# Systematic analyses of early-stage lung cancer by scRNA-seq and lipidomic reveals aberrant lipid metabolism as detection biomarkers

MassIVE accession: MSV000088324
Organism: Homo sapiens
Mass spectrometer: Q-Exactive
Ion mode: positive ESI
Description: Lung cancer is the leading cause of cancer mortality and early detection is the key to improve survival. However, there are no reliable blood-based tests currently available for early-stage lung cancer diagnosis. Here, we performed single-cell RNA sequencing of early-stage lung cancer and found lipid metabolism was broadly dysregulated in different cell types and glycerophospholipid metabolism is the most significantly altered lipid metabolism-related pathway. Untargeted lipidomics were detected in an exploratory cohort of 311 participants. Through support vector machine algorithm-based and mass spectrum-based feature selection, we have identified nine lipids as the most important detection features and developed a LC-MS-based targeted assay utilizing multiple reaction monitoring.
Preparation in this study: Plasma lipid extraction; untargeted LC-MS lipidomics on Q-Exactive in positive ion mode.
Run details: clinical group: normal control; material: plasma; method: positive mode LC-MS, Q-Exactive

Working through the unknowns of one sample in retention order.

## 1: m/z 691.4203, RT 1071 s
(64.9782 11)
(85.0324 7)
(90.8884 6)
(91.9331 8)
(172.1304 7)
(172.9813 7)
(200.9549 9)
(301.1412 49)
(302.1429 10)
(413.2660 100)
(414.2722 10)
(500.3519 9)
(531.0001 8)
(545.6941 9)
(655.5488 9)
Ion C40H60NaO8+, likely [M+Na]+ of C40H60O8; structure open.
Chance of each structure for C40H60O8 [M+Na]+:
  0.16 CCC(C)C(=O)c1c(O)c(CC=C(C)C)c(O)c(C(CCCCC(C)C)c2c(O)c(CC=C(C)C)c(O)c(C(O)C(C)CC)c2O)c1O (in silico)
  0.84 not listed
Peaks:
  301.1412: C16H22NaO4+
  413.2660: C24H38NaO4+

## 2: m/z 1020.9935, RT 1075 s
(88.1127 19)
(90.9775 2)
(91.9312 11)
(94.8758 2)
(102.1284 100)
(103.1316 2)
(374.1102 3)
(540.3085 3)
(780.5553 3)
Tentative composition C65H130NO6+.

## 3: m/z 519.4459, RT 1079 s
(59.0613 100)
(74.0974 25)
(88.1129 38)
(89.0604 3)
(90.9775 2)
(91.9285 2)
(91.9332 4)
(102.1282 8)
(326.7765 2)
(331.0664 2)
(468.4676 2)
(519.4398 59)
By mass alone: 102.1282 C6H16N+, 88.1129 C5H14N+, 74.0974 C4H12N+, 59.0613 C2H7N2+.

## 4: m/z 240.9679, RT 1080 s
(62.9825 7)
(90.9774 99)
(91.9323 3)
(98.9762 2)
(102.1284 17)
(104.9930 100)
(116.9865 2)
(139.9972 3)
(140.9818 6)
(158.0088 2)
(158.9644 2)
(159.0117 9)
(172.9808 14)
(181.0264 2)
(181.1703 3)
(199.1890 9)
Likely salt cluster ion: C4H5O6Na4+.

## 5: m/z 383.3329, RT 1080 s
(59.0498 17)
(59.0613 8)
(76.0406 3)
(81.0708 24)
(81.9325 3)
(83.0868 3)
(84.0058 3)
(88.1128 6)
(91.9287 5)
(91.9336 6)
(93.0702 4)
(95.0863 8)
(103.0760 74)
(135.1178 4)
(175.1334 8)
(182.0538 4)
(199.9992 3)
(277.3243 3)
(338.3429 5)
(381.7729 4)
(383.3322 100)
By mass alone: 135.1178 C10H15+, 95.0863 C7H11+, 88.1128 C5H14N+, 81.0708 C6H9+, 59.0613 C2H7N2+, 59.0498 C3H7O+.

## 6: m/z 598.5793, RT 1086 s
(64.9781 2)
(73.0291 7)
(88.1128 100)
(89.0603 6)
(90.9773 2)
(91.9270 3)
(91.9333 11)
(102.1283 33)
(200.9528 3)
Tentative composition C37H76NO4+.
Peaks:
  73.0291: C3H5O2+

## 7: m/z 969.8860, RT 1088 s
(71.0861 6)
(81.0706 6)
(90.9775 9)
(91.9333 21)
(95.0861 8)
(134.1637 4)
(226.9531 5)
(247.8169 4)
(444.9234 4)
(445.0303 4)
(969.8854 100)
Composition C61H118NaO6+; not identified further. This ion alone may not settle the call.

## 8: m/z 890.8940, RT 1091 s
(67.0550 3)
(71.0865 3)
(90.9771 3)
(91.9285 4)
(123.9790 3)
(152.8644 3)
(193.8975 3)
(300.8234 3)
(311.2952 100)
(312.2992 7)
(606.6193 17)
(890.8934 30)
Tentatively CCCCCCCCCCCCCCCCCCN(CCOC(=O)CCCCCCCCCCCCCCCCC)CCOC(=O)CCCCCCCCCCCCCCCCC or a related isomer (C58H115NO4, [M+H]+).
Peaks:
  311.2952: C20H39O2+
  606.6193: C40H80NO2+
  890.8934: precursor
